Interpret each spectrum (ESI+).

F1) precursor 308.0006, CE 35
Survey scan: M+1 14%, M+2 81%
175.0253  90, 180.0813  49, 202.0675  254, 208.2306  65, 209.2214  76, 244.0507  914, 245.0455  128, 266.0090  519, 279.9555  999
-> Likely inorganic or metal-containing ion. This scan alone may not settle the call. (p = 0.78). Retention time: 3322 s.

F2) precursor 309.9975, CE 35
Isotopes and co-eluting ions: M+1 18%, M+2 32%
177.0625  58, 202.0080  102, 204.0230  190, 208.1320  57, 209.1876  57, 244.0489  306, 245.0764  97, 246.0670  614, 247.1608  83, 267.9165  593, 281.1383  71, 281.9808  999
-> Likely inorganic or metal-containing ion. This scan alone may not settle the call. (p = 0.78). Retention time: 3322 s.

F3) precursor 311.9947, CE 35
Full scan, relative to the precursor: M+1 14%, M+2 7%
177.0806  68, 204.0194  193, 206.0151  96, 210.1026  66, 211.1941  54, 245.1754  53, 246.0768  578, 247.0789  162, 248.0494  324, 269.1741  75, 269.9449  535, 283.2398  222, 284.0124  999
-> Likely inorganic or metal-containing ion. This scan alone may not settle the call. (p = 0.78). Retention time: 3322 s.

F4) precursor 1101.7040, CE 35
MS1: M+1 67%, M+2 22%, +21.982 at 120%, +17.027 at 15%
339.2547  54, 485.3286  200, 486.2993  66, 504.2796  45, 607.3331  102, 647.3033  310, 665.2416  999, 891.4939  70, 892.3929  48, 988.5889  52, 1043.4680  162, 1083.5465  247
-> Tentatively Aureobasidin A, CCC(C)C1NC(=O)C2CCCN2C(=O)C(Cc2ccccc2)N(C)C(=O)C(Cc2ccccc2)NC(=O)C(C(C)C)N(C)C(=O)C(C(C)CC)OC(=O)C(C(C)(C)O)N(C)C(=O)C(CC(C)C)NC(=O)C(C(C)C)N(C)C1=O or a related isomer (C60H92N8O11, [M+H]+). (p = 0.56). Retention time: 3323 s.
Ranked candidates for C60H92N8O11 [M+H]+: 0.56 Aureobasidin A, CCC(C)C1NC(=O)C2CCCN2C(=O)C(Cc2ccccc2)N(C)C(=O)C(Cc2ccccc2)NC(=O)C(C(C)C)N(C)C(=O)C(C(C)CC)OC(=O)C(C(C)(C)O)N(C)C(=O)C(CC(C)C)NC(=O)C(C(C)C)N(C)C1=O | 0.44 none of these
Peak assignments: m/z 665.2416 C33H37N4O11+ | m/z 988.5889 C57H78N7O8+

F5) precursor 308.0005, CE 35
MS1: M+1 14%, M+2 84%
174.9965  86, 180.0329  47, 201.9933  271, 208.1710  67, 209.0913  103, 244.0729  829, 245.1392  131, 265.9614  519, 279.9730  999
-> Likely inorganic or metal-containing ion. This scan alone may not settle the call. (p = 0.78). Retention time: 3323 s.

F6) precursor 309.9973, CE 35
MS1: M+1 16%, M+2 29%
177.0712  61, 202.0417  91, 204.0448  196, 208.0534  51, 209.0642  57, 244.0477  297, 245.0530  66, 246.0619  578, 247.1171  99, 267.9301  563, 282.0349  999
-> Likely inorganic or metal-containing ion. This scan alone may not settle the call. (p = 0.78). Retention time: 3324 s.

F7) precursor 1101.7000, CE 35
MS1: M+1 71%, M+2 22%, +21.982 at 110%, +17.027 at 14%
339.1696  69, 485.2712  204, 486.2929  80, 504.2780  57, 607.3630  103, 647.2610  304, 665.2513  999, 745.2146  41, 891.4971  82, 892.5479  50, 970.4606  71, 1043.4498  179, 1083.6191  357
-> Tentatively Aureobasidin A, CCC(C)C1NC(=O)C2CCCN2C(=O)C(Cc2ccccc2)N(C)C(=O)C(Cc2ccccc2)NC(=O)C(C(C)C)N(C)C(=O)C(C(C)CC)OC(=O)C(C(C)(C)O)N(C)C(=O)C(CC(C)C)NC(=O)C(C(C)C)N(C)C1=O or a related isomer (C60H92N8O11, [M+H]+). This scan alone may not settle the call. (p = 0.52). Retention time: 3324 s.
Ranked candidates for C60H92N8O11 [M+H]+: 0.52 Aureobasidin A, CCC(C)C1NC(=O)C2CCCN2C(=O)C(Cc2ccccc2)N(C)C(=O)C(Cc2ccccc2)NC(=O)C(C(C)C)N(C)C(=O)C(C(C)CC)OC(=O)C(C(C)(C)O)N(C)C(=O)C(CC(C)C)NC(=O)C(C(C)C)N(C)C1=O | 0.08 CCC(C)C1OC(=O)C(C(C)(C)O)N(C)C(=O)C(CC(C)C)NC(=O)C(C(C)C)N(C)C(=O)C(CC(C)C)NC(=O)C2CCCN2C(=O)C(Cc2ccccc2)N(C)C(=O)C(Cc2ccccc2)NC(=O)C(C(C)C)N(C)C1=O | 0.03 CCC(C)C1NC(=O)C2CCCN2C(=O)C(Cc2ccccc2)N(C)C(=O)C(Cc2ccccc2)NC(=O)C(C(C)C)N(C)C(=O)C(C(C)CC)OC(=O)C(C(O)CC)N(C)C(=O)C(CC(C)C)NC(=O)C(C(C)C)N(C)C1=O | 0.03 CCC(C)C1NC(=O)C2CCCN2C(=O)C(Cc2ccccc2)N(C)C(=O)C(Cc2ccccc2)NC(=O)C(C(C)C)N(C)C(=O)C(C(C)CC)OC(=O)C(C(C)CO)N(C)C(=O)C(CC(C)C)NC(=O)C(C(C)C)N(C)C1=O | 0.34 none of these
Peak assignments: m/z 891.4971 C46H67N8O10+

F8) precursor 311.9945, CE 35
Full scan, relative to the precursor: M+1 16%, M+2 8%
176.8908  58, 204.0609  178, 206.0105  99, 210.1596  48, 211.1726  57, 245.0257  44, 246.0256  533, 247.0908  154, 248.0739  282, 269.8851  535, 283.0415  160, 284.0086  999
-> Likely inorganic or metal-containing ion. This scan alone may not settle the call. (p = 0.78). Retention time: 3324 s.

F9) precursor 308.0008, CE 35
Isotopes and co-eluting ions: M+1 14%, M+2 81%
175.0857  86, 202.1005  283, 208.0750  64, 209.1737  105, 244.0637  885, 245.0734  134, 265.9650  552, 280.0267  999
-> Likely inorganic or metal-containing ion. This scan alone may not settle the call. (p = 0.78). Retention time: 3325 s.

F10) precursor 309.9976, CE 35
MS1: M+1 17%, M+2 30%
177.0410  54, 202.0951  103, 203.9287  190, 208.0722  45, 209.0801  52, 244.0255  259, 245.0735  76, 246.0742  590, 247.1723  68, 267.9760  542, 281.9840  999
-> Likely inorganic or metal-containing ion. This scan alone may not settle the call. (p = 0.78). Retention time: 3325 s.

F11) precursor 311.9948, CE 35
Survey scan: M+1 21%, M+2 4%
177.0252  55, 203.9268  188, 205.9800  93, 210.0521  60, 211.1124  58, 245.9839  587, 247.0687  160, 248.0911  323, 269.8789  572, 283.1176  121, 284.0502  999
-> Likely inorganic or metal-containing ion. This scan alone may not settle the call. (p = 0.78). Retention time: 3326 s.

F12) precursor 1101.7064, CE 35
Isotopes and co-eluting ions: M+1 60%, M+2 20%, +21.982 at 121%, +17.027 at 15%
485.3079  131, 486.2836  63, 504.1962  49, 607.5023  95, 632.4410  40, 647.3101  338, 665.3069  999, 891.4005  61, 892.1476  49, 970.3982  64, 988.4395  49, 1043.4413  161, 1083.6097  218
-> Tentatively Aureobasidin A, CCC(C)C1NC(=O)C2CCCN2C(=O)C(Cc2ccccc2)N(C)C(=O)C(Cc2ccccc2)NC(=O)C(C(C)C)N(C)C(=O)C(C(C)CC)OC(=O)C(C(C)(C)O)N(C)C(=O)C(CC(C)C)NC(=O)C(C(C)C)N(C)C1=O or a related isomer (C60H92N8O11, [M+H]+). Class: Peptidomimetics. This scan alone may not settle the call. (p = 0.52). Retention time: 3326 s.
Ranked candidates for C60H92N8O11 [M+H]+: 0.52 Aureobasidin A, CCC(C)C1NC(=O)C2CCCN2C(=O)C(Cc2ccccc2)N(C)C(=O)C(Cc2ccccc2)NC(=O)C(C(C)C)N(C)C(=O)C(C(C)CC)OC(=O)C(C(C)(C)O)N(C)C(=O)C(CC(C)C)NC(=O)C(C(C)C)N(C)C1=O | 0.08 CCC(C)C1OC(=O)C(C(C)(C)O)N(C)C(=O)C(CC(C)C)NC(=O)C(C(C)C)N(C)C(=O)C(CC(C)C)NC(=O)C2CCCN2C(=O)C(Cc2ccccc2)N(C)C(=O)C(Cc2ccccc2)NC(=O)C(C(C)C)N(C)C1=O | 0.03 CCC(C)C1NC(=O)C2CCCN2C(=O)C(Cc2ccccc2)N(C)C(=O)C(Cc2ccccc2)NC(=O)C(C(C)C)N(C)C(=O)C(C(C)CC)OC(=O)C(C(O)CC)N(C)C(=O)C(CC(C)C)NC(=O)C(C(C)C)N(C)C1=O | 0.37 none of these

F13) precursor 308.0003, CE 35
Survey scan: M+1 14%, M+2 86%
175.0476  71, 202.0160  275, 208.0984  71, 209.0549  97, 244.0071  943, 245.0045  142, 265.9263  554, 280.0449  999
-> Likely inorganic or metal-containing ion. This scan alone may not settle the call. (p = 0.78). Retention time: 3327 s.

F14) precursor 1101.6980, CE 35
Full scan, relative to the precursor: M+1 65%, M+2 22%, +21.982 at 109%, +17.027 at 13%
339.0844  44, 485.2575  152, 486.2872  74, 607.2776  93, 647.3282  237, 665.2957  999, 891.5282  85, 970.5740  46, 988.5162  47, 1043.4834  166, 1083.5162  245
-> Tentatively Aureobasidin A, CCC(C)C1NC(=O)C2CCCN2C(=O)C(Cc2ccccc2)N(C)C(=O)C(Cc2ccccc2)NC(=O)C(C(C)C)N(C)C(=O)C(C(C)CC)OC(=O)C(C(C)(C)O)N(C)C(=O)C(CC(C)C)NC(=O)C(C(C)C)N(C)C1=O or a related isomer (C60H92N8O11, [M+H]+). Class: Peptidomimetics. This scan alone may not settle the call. (p = 0.52). Retention time: 3327 s.
Ranked candidates for C60H92N8O11 [M+H]+: 0.52 Aureobasidin A, CCC(C)C1NC(=O)C2CCCN2C(=O)C(Cc2ccccc2)N(C)C(=O)C(Cc2ccccc2)NC(=O)C(C(C)C)N(C)C(=O)C(C(C)CC)OC(=O)C(C(C)(C)O)N(C)C(=O)C(CC(C)C)NC(=O)C(C(C)C)N(C)C1=O | 0.08 CCC(C)C1OC(=O)C(C(C)(C)O)N(C)C(=O)C(CC(C)C)NC(=O)C(C(C)C)N(C)C(=O)C(CC(C)C)NC(=O)C2CCCN2C(=O)C(Cc2ccccc2)N(C)C(=O)C(Cc2ccccc2)NC(=O)C(C(C)C)N(C)C1=O | 0.03 CCC(C)C1NC(=O)C2CCCN2C(=O)C(Cc2ccccc2)N(C)C(=O)C(Cc2ccccc2)NC(=O)C(C(C)C)N(C)C(=O)C(C(C)CC)OC(=O)C(C(O)CC)N(C)C(=O)C(CC(C)C)NC(=O)C(C(C)C)N(C)C1=O | 0.37 none of these

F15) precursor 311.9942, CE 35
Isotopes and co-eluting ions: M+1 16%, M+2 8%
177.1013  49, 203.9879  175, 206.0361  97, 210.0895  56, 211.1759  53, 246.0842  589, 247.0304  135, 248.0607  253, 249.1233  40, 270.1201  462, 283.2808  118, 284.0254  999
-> Likely inorganic or metal-containing ion. This scan alone may not settle the call. (p = 0.78). Retention time: 3327 s.

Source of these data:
Study organism: Brassica oleracea var. capitata
Instrument: LTQ-FT (Thermo Fisher Scientific)
Sample: tissue: leaf; organism: Brassica oleracea var. capitata; cultivar: YR Tenkuu
Data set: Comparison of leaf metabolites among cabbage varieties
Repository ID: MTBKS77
